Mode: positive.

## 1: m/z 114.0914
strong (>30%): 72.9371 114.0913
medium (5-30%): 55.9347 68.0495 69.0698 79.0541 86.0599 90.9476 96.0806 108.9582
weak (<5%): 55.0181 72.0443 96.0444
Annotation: Ion C6H12NO+, likely [M+H]+ of C6H11NO; structure open. RT 114 s.

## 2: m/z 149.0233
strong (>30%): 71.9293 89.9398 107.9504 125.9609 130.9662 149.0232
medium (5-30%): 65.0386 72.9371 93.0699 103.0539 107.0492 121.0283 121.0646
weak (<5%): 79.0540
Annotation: Likely inorganic or metal-containing ion. RT 114 s.

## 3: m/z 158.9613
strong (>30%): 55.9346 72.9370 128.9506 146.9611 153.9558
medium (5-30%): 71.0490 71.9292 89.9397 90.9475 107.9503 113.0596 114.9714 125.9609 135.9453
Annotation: Likely inorganic or metal-containing ion. RT 116 s.

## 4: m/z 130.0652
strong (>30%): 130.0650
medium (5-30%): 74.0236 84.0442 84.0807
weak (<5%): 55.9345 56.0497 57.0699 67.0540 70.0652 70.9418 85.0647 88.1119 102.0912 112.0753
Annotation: Ion formula probably C9H8N+. May be an in-source fragment. RT 114 s.

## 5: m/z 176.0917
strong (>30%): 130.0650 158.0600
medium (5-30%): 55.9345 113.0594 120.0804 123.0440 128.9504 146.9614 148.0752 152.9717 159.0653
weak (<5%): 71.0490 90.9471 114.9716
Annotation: Ion formula probably C7H14NO4+. Some main peaks are unassigned, so the spectrum may be mixed. RT 116 s.

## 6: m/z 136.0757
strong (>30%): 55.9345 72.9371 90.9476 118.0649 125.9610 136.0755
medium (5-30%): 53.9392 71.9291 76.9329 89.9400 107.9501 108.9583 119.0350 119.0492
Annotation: Ion formula C8H10NO+; adduct and structure open. RT 114 s.

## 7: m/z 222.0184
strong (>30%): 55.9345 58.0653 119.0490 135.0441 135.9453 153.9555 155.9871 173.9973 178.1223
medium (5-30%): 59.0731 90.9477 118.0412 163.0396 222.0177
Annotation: Likely iron adduct ion: FeC6H14O5+. RT 114 s.

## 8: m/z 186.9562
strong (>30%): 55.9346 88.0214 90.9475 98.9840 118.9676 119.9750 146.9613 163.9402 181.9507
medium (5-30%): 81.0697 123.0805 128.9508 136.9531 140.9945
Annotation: Likely inorganic or metal-containing ion. RT 114 s.

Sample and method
Organism: Mus musculus
MS platform: Q Exactive
This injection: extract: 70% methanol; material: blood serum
Study: BAAT knockout mouse metabolome
